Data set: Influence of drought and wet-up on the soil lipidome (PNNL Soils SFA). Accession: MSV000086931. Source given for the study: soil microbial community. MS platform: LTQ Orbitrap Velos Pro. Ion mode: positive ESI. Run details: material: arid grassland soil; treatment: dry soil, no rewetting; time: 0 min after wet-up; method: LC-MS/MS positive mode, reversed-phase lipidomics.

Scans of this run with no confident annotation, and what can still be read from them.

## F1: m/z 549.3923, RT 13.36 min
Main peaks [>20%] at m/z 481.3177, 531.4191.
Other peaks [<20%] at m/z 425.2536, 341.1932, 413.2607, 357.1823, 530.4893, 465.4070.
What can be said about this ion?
Best ion formula, uncertain: C36H53O4+. A better scan would help confirm this. Much of the strong signal is not assigned to this ion.

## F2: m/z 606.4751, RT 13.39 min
Main peaks [>20%] at m/z 334.2405 [C17H36NO3S+], 588.4643 [C33H66NO5S+ (loss of H2O)], 352.2508 [C17H38NO4S+].
Other peaks [<20%] at m/z 124.0060 [C2H6NO3S+], 272.2580 [C16H34NO2+].
Annotation?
Best ion formula, uncertain: C33H68NO6S+.

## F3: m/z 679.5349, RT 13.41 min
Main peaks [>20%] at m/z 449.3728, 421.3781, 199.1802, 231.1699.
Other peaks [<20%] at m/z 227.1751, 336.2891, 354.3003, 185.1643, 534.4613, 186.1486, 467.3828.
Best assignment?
Candidate ion formulas, none certain: C36H76N2O7P+ 0.17.

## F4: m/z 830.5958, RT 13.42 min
Main peaks [>20%] at m/z 341.2679 [C20H37O4+], 129.0544 [C6H9O3+], 111.0437 [C6H7O2+], 327.2523 [C19H35O4+], 541.3727 [C30H53O8+], 201.1118 [C10H17O4+], 415.2316 [C21H35O8+].
Other peaks [<20%] at m/z 255.1951 [C15H27O3+], 215.1274 [C11H19O4+], 101.0593 [C5H9O2+], 183.1012 [C10H15O3+], 197.1169 [C11H17O3+], 184.0728, 397.2206 [C21H33O7+], 269.1738 [C15H25O4+].
Annotation?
Ion C45H84NO12+, likely [M+NH4]+ of C45H80O12; structure open.

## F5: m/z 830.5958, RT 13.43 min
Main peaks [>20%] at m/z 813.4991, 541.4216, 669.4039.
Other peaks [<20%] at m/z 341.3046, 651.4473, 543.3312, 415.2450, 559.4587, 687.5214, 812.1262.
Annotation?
Best ion formula, uncertain: C45H84NO12+. A better scan would help confirm this. Much of the strong signal is not assigned to this ion.

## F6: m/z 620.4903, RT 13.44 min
Main peaks [>20%] at m/z 334.2405 [C17H36NO3S+], 352.2508 [C17H38NO4S+].
Other peaks [<20%] at m/z 584.4698 [C34H66NO4S+ (loss of 2 H2O)], 124.0060 [C2H6NO3S+], 602.4799 [C34H68NO5S+ (loss of H2O)].
What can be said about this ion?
Tentatively Sulfobacin A, CC(C)CCCCCCCCCCCC(O)CC(=O)NC(CS(=O)(=O)O)C(O)CCCCCCCCCCCC(C)C or a related isomer (C34H69NO6S, [M+H]+).
Possible structures for C34H69NO6S [M+H]+ (probability): 53% Sulfobacin A, CC(C)CCCCCCCCCCCC(O)CC(=O)NC(CS(=O)(=O)O)C(O)CCCCCCCCCCCC(C)C | 9% CCCCCCCCCCCCCCCC(O)C(=O)NC(CS(=O)(=O)O)C(O)CCCCCCCCCCCCCC | 38% none of these

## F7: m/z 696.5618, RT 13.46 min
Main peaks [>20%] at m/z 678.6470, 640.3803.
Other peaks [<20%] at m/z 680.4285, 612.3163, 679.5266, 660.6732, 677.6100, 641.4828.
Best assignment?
Reads as inorganic or metal-containing ion.

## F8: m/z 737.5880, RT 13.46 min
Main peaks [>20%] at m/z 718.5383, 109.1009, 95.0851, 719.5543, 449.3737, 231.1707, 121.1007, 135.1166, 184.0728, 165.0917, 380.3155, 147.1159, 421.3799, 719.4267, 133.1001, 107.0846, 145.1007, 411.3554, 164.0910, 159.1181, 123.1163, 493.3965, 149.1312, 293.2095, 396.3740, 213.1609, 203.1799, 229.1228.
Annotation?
Small ions: 147.1159 C11H15+, 145.1007 C11H13+, 135.1166 C10H15+, 133.1001 C10H13+, 123.1163 C9H15+, 121.1007 C9H13+, 109.1009 C8H13+, 107.0846 C8H11+, 95.0851 C7H11+.

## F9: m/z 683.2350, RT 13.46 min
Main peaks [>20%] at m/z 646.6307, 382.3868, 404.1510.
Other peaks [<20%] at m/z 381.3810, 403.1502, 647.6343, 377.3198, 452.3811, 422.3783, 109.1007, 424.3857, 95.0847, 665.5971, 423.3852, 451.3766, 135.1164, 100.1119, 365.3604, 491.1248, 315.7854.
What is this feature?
Small ions: 109.1007 C8H13+, 95.0847 C7H11+.

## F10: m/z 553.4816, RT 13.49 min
Main peaks [>20%] at m/z 553.4816 [precursor], 461.4341 [C31H57O2+ (loss of C3H8O3)], 109.1008 [C8H13+], 95.0850 [C7H11+].
Other peaks [<20%] at m/z 123.1165 [C9H15+], 443.4241 [C31H55O+], 97.1007 [C7H13+], 535.4713 [C34H63O4+ (loss of H2O)], 111.1164 [C8H15+], 135.1165 [C10H15+], 149.1321 [C11H17+], 137.1323 [C10H17+], 121.1009 [C9H13+], 163.1480 [C12H19+], 133.0856, 151.1478 [C11H19+], 125.1321 [C9H17+], 177.1633 [C13H21+], 191.1792 [C14H23+], 153.1274 [C10H17O+], 205.1945 [C15H25+], 219.2104 [C16H27+], 165.1635 [C12H21+], 139.1115 [C9H15O+], 425.4130 [C31H53+], 125.0957 [C8H13O+], 223.2051 [C15H27O+], 167.1425 [C11H19O+].
Which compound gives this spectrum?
Best ion formula, uncertain: C34H65O5+.

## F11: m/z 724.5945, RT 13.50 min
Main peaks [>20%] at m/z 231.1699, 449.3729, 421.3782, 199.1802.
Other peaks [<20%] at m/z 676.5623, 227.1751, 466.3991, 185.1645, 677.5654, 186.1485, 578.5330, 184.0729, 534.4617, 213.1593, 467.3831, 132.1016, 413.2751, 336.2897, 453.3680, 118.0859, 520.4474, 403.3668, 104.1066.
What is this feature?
Small ions: 132.1016 C6H14NO2+, 118.0859 C5H12NO2+.

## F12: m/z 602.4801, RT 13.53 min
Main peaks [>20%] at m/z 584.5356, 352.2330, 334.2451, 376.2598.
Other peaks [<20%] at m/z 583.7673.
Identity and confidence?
Best ion formula, uncertain: C34H68NO5S+. This ion alone may not settle the call. Much of the strong signal is not assigned to this ion.

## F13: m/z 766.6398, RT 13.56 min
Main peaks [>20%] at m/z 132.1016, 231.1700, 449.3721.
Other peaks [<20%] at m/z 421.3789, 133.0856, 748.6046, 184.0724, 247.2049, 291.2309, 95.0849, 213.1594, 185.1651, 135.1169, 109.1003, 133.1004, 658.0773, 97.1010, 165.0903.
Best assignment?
Small ions: 135.1169 C10H15+, 133.0856 C6H13O3+, 132.1016 C6H14NO2+, 109.1003 C8H13+, 95.0849 C7H11+. Commonly read as 133.0856 (polyethylene glycol unit), though other structures fit.

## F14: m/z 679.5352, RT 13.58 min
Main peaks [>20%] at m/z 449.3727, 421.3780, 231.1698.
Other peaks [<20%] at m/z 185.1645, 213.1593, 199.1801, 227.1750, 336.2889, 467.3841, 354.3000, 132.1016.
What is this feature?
Small ions: 132.1016 C6H14NO2+. Candidate ion formulas, none certain: C36H76N2O7P+ 0.16.

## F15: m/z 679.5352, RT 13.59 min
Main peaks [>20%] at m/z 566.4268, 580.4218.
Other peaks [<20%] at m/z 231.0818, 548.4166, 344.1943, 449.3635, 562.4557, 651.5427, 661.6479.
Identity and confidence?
Candidate ion formulas, none certain: C36H76N2O7P+ 0.15.
